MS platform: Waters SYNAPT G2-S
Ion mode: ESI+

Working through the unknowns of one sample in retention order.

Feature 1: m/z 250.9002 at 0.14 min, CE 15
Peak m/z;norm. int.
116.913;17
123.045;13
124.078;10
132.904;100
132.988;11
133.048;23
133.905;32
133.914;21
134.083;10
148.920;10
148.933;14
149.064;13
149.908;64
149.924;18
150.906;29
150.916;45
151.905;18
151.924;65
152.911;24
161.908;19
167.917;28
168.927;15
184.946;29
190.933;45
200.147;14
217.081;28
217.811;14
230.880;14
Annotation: Reads as inorganic or metal-containing ion. A better scan would help confirm this.

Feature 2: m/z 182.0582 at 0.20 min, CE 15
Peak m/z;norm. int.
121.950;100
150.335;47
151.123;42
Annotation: Ion formula probably C7H13KNO2+. Another ion of the same compound would help confirm this. Much of the strong signal is not assigned to this ion. The spectrum may be mixed.

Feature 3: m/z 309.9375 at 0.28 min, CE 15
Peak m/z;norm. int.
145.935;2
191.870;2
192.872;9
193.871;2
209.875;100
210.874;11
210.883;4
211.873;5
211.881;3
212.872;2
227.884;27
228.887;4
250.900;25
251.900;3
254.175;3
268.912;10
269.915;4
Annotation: Reads as inorganic or metal-containing ion.

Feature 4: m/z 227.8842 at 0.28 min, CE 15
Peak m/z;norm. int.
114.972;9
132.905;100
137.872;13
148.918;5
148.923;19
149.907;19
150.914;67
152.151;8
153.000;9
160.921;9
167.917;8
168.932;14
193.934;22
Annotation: Reads as inorganic or metal-containing ion. A better scan would help confirm this.

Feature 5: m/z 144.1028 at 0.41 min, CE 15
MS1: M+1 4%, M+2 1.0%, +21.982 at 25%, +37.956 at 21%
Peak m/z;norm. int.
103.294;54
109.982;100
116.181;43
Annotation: Ion formula probably C7H14NO2+. A better scan would help confirm this. Much of the strong signal is not assigned to this ion.

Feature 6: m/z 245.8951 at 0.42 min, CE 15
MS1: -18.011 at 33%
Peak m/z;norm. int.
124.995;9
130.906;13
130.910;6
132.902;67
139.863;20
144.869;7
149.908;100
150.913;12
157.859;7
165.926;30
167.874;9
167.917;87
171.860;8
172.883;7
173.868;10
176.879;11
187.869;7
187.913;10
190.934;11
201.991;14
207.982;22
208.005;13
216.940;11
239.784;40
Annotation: Reads as inorganic or metal-containing ion. A better scan would help confirm this.

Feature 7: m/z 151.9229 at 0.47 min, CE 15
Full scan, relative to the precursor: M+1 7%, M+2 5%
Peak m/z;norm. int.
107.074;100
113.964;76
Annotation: Reads as inorganic or metal-containing ion. A better scan would help confirm this.

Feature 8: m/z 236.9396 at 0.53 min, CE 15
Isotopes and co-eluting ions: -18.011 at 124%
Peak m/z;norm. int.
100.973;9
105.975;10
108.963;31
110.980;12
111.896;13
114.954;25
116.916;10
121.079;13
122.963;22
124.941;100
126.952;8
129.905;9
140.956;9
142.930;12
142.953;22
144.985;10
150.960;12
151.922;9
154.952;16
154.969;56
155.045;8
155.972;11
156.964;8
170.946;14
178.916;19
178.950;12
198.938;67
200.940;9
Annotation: Reads as inorganic or metal-containing ion. A better scan would help confirm this.

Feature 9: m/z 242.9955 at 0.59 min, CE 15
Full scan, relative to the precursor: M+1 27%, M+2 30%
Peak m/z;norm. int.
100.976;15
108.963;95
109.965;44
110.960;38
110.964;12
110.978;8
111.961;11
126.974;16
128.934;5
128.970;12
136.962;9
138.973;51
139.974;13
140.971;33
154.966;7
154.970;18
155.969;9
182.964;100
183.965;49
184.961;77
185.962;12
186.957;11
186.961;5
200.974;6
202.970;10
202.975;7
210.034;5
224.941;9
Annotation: Reads as inorganic or metal-containing ion.

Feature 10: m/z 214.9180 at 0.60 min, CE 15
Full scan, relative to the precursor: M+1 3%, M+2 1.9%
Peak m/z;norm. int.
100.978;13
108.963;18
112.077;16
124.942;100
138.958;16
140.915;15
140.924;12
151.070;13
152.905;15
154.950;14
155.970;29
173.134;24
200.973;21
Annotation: Reads as inorganic or metal-containing ion. A better scan would help confirm this.

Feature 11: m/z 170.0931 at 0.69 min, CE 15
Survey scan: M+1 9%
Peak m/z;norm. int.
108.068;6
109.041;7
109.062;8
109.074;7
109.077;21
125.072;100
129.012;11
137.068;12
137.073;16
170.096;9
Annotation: Ion C7H12N3O2+, likely [M+H]+ of C7H11N3O2; structure open. A better scan would help confirm this.
Annotated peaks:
- 109.041: C5H5N2O+
- 109.077: C6H9N2+
- 125.072: C6H9N2O+
Chance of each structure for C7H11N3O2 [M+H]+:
- 1-Methyl-L-histidine, Cn1cnc(CC(N)C(=O)O)c1, p=37%
- Ipronidazole, CC(C)c1ncc([N+](=O)[O-])n1C, p=7%
- something else, p=56%

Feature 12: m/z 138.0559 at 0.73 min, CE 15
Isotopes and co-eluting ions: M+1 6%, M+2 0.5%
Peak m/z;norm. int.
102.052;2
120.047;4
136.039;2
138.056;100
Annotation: Composition C7H8NO2+; not identified further. A better scan would help confirm this.

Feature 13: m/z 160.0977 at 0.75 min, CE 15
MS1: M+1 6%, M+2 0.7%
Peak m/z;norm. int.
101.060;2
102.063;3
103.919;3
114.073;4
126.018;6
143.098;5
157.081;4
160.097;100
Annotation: Composition C7H14NO3+; not identified further. A better scan would help confirm this.

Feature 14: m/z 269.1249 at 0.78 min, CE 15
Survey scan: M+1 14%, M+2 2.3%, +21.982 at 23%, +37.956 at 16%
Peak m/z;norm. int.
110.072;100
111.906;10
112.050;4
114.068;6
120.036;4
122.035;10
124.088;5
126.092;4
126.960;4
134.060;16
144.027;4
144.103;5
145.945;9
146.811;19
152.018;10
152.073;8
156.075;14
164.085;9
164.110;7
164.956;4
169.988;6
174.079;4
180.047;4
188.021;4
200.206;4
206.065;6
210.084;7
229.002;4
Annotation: Ion C11H17N4O4+, likely [M+H]+ of C11H16N4O4; structure open.
Annotated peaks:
- 110.072: C5H8N3+
- 112.050: C4H6N3O+
- 122.035: C5H4N3O+
- 126.092: C7H12NO+
- 134.060: C8H8NO+
- 144.103: C7H14NO2+
Chance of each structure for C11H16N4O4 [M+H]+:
- N-Acetyl-L-carnosine, CC(=O)NCCC(=O)NC(Cc1cnc[nH]1)C(=O)O, p=31%
- something else, p=69%

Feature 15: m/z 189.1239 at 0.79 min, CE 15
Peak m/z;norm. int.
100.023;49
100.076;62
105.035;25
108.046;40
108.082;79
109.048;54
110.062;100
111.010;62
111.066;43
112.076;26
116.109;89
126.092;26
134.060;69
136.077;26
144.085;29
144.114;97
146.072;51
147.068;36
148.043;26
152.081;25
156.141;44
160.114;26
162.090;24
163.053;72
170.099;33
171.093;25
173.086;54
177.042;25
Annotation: Ion formula probably C8H17N2O3+. Much of the strong signal is not assigned to this ion. The spectrum may be mixed.

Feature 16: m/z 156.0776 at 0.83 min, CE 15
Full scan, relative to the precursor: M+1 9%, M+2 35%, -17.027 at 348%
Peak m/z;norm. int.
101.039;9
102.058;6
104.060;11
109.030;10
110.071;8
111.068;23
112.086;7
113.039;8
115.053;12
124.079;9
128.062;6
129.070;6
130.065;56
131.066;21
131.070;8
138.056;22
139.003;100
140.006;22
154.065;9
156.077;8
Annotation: Ion formula probably C6H10N3O2+. May be an in-source fragment. Much of the strong signal is not assigned to this ion.

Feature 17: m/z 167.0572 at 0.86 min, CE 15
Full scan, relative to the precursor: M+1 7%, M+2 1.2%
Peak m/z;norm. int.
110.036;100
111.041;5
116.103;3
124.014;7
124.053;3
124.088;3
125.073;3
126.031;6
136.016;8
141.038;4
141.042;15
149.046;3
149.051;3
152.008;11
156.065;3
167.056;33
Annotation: Tentatively 1-Methylxanthine, Cn1c(=O)[nH]c2nc[nH]c2c1=O (C6H6N4O2, [M+H]+).
Annotated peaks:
- 110.036: C4H4N3O+
- 124.014: C4H2N3O2+
- 126.031: C4H4N3O2+
- 141.042: C4H5N4O2+
- 167.056: C6H7N4O2+ (precursor)
Chance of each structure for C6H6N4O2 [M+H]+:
- 1-Methylxanthine, Cn1c(=O)[nH]c2nc[nH]c2c1=O, p=62%
- 3-imino-5-methylpyrrolo[3,4-c]pyrazole-4,6-diol, Cn1c(O)c2c(c1O)C(=N)N=N2, p=5%
- something else, p=33%

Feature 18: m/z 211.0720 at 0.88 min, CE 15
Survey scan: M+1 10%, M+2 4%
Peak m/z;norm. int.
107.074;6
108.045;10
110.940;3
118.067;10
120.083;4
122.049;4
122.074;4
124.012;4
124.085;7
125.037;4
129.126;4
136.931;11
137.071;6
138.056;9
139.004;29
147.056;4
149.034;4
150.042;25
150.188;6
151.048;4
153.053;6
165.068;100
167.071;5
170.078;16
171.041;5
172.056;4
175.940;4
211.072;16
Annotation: Composition C9H11N2O4+; not identified further. A better scan would help confirm this.

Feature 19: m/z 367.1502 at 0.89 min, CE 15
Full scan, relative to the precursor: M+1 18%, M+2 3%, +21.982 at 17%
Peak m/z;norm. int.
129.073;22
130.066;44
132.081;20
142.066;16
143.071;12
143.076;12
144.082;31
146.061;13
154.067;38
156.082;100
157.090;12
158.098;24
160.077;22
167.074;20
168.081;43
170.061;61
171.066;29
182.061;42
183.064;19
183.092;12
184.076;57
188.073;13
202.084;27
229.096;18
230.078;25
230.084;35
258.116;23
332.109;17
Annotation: The ion at 184.076 would be the monomer if this is a proton-bound dimer. Fragments with one fitting formula: 144.082 C10H10N+, 142.066 C10H8N+, 132.081 C9H10N+, 130.066 C9H8N+. Commonly read as 130.066 (indole methylene), though other structures fit. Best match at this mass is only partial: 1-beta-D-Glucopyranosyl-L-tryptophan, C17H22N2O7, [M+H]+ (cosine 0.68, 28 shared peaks).
